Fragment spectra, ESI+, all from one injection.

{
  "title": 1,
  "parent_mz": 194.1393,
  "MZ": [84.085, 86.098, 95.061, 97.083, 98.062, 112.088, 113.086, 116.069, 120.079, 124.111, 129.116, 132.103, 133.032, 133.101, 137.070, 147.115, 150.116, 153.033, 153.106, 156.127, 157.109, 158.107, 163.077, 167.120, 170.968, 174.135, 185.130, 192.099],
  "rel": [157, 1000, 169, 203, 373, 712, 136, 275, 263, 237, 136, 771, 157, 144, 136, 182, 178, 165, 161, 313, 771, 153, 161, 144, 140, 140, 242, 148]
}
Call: Ion formula probably C8H20NO4+. This scan alone may not settle the call. Some main peaks are unassigned, so the spectrum may be mixed. tR 1.4 min.

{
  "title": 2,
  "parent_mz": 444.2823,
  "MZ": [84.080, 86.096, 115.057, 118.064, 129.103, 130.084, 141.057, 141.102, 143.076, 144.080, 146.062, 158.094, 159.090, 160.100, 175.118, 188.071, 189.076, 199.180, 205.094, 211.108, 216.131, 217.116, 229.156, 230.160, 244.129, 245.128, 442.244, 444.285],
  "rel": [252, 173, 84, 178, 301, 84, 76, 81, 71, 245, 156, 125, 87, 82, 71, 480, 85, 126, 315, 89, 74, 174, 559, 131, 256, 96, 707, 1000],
  "label": ["", "C5H12N+", "", "C8H8N+", "C6H13N2O+", "", "C10H7N+•", "C7H13N2O+", "", "C10H10N+", "", "", "", "C10H12N2+•", "", "C11H10NO2+", "", "", "C6H13N4O4+", "C10H15N2O3+", "", "", "C11H21N2O3+", "", "C10H18N3O4+", "", "", "C20H38N5O6+ precursor"]
}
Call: Likely formula C20H37N5O6 ([M+H]+, ion C20H38N5O6+). This scan alone may not settle the call. (p = 0.92). tR 1.4 min.

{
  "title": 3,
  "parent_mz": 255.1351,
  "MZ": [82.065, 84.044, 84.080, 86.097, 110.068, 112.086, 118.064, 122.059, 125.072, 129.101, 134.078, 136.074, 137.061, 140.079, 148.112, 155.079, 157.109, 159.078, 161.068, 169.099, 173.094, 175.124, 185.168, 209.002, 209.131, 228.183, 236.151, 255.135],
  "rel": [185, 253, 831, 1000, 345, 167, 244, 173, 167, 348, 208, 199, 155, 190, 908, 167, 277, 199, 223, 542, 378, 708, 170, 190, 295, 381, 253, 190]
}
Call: Ion formula probably C12H19N2O4+. tR 1.4 min.

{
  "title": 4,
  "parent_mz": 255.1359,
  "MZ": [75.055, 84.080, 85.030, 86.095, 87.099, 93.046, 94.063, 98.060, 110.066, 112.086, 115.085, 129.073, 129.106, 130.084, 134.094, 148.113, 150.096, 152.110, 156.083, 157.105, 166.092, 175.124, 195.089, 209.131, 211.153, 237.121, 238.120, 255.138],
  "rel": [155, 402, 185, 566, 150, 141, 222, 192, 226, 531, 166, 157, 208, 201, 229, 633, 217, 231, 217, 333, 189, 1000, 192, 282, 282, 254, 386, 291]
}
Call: Ion formula probably C12H19N2O4+. This scan alone may not settle the call. tR 1.4 min.

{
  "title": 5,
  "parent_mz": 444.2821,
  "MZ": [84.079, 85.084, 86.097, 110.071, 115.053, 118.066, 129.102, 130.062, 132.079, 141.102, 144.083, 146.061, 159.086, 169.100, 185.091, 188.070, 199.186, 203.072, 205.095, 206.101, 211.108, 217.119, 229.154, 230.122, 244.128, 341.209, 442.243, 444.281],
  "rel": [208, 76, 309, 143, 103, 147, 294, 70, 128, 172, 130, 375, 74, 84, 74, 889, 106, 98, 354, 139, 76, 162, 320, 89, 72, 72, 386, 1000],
  "label": ["", "", "C5H12N+", "C5H8N3+", "", "C8H8N+", "C6H13N2O+", "C4H8N3O2+", "", "C7H13N2O+", "", "C9H8NO+", "", "", "", "C11H10NO2+", "", "C12H11O3+", "", "", "C10H15N2O3+", "C9H17N2O4+", "C11H21N2O3+", "", "", "C17H29N2O5+", "", "C20H38N5O6+ precursor"]
}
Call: Likely formula C20H37N5O6 ([M+H]+, ion C20H38N5O6+). This scan alone may not settle the call. (p = 0.92). tR 1.4 min.

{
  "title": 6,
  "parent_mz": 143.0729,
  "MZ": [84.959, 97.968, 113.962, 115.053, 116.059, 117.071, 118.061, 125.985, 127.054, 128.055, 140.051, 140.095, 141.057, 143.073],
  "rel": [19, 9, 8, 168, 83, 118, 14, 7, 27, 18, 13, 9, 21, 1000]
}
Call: By mass alone: 127.054 C10H7+. tR 1.5 min.

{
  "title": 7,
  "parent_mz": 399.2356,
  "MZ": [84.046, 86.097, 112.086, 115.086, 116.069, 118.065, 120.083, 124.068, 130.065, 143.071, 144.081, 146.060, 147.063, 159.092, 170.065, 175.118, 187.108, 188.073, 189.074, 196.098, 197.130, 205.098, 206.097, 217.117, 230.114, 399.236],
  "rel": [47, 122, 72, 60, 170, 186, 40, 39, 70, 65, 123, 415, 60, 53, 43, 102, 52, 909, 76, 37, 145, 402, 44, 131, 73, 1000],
  "label": ["", "C5H12N+", "", "", "", "C8H8N+", "", "", "C9H8N+", "C7H11O3+", "C10H10N+", "C9H8NO+", "", "C10H11N2+", "", "C6H15N4O2+", "C8H15N2O3+", "", "", "C10H14NO3+", "C10H17N2O2+", "C11H13N2O2+", "", "", "C9H16N3O4+", "C17H31N6O5+ precursor"]
}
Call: Ion formula probably C17H31N6O5+. (p = 0.67). tR 1.5 min.

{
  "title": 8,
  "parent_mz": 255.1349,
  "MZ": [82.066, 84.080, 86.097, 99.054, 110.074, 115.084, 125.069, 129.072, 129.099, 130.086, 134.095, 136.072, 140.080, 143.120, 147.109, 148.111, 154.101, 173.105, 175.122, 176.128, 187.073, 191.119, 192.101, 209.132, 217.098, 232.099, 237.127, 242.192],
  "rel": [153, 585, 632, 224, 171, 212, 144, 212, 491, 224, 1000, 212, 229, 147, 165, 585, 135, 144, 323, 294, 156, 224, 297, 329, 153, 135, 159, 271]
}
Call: Ion formula probably C12H19N2O4+. tR 1.5 min.

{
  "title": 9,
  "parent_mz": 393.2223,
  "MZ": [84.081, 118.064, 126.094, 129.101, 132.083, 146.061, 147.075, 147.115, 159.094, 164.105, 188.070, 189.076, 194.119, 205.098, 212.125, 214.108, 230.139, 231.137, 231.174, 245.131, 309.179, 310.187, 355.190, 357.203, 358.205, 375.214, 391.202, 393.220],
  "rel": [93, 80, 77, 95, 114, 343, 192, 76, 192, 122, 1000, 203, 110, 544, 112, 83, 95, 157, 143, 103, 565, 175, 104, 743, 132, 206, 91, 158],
  "label": ["C5H10N+", "", "", "", "", "C9H8NO+", "", "", "", "", "C11H10NO2+", "", "C11H16NO2+", "C11H13N2O2+", "", "C10H16NO4+", "C11H20NO4+", "C15H19O2+", "C16H23O+", "", "", "C13H28NO7+", "", "C17H29N2O6+", "", "C17H31N2O7+", "", "C17H33N2O8+ precursor"]
}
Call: Ion formula probably C17H33N2O8+. This scan alone may not settle the call. (p = 0.74). tR 1.5 min.

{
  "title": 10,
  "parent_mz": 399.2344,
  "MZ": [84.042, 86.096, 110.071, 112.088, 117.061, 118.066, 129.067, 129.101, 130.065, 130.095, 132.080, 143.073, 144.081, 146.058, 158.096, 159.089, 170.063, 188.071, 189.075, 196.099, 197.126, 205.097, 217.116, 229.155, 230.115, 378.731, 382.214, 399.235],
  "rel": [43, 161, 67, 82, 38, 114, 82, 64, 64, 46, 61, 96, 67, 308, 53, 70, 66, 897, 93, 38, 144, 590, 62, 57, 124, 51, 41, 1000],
  "label": ["", "C5H12N+", "C5H8N3+", "C5H10N3+", "", "C8H8N+", "", "", "C9H8N+", "", "C9H10N+", "C10H9N+•", "C10H10N+", "", "C11H12N+", "C5H11N4O2+", "", "C11H10NO2+", "", "", "C8H15N5O+•", "C11H13N2O2+", "", "C11H21N2O3+", "C9H16N3O4+", "", "", "C17H31N6O5+ precursor"]
}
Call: Tentatively Pyroglutamylisoleucylarginine, CCC(C)C(NC(=O)C1CCC(=O)N1)C(=O)NC(CCCN=C(N)N)C(=O)O or a related isomer (C17H30N6O5, [M+H]+). (p = 0.65). tR 1.5 min.

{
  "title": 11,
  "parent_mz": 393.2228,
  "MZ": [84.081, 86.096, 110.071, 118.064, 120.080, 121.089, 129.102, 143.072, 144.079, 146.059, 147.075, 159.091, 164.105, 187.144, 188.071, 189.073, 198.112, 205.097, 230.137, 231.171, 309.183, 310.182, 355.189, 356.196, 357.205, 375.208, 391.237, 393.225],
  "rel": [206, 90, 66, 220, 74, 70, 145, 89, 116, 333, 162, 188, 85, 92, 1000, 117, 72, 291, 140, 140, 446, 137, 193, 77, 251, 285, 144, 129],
  "label": ["C5H10N+", "", "", "", "C8H10N+", "", "C6H13N2O+", "", "", "", "", "", "", "C9H19N2O2+", "C11H10NO2+", "", "C10H16NO3+", "C11H13N2O2+", "", "C11H23N2O3+", "C16H25N2O4+", "", "", "", "C17H29N2O6+", "", "", "C17H33N2O8+ precursor"]
}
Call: Ion formula probably C17H33N2O8+. This scan alone may not settle the call. (p = 0.79). tR 1.5 min.

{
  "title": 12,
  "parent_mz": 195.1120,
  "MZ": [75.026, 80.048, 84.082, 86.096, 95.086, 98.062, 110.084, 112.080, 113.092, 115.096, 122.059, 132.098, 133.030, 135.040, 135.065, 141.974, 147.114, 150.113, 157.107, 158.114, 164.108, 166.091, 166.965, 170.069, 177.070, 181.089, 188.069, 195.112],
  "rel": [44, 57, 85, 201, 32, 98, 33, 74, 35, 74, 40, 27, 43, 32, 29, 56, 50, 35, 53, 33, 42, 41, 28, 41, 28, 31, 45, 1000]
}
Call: By mass alone: 164.108 C10H14NO+, 150.113 C6H16NO3+, 95.086 C7H11+, 86.096 C5H12N+. Possible markers: 86.096 (leucine or isoleucine immonium). tR 1.5 min.

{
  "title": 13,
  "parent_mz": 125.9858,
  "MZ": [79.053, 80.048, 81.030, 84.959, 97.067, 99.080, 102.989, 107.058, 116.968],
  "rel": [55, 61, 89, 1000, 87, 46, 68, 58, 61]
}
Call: Reads as calcium adduct ion (CaC3H4NO2+). This scan alone may not settle the call. (p = 0.87). tR 1.5 min.

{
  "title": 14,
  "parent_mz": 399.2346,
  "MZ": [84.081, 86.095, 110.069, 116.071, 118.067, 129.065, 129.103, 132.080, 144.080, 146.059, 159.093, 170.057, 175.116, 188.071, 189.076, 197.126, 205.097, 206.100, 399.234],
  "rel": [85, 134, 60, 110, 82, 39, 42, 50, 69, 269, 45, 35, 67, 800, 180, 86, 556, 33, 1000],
  "label": ["C5H10N+", "", "", "C5H10NO2+", "", "", "C6H13N2O+", "C9H10N+", "C10H10N+", "C7H6N4+•", "C10H11N2+", "", "", "C11H10NO2+", "", "C8H15N5O+•", "C11H13N2O2+", "", "C17H31N6O5+ precursor"]
}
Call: Tentatively Pyroglutamylisoleucylarginine, CCC(C)C(NC(=O)C1CCC(=O)N1)C(=O)NC(CCCN=C(N)N)C(=O)O or a related isomer (C17H30N6O5, [M+H]+). (p = 0.66). tR 1.5 min.

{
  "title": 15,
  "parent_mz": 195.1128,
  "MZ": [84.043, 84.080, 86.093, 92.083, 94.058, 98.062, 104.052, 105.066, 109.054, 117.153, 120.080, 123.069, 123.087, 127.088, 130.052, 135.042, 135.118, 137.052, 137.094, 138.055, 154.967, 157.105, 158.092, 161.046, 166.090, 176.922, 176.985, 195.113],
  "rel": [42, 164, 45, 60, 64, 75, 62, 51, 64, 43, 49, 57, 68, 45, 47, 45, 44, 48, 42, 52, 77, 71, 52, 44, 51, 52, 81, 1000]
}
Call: Ion formula probably C10H15N2O2+. tR 1.5 min.

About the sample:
Sample origin: Eggerthella lenta
Instrument: maXis
Preparation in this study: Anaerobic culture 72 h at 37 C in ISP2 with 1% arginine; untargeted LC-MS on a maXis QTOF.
Setting: anaerobic, 37 C
Strain: DSM2243UCSF
Method: maXis
Time: 72 h
Medium: ISP2 with 1% arginine
Study: UCSF E lenta cultures of 30 isolates
Accession: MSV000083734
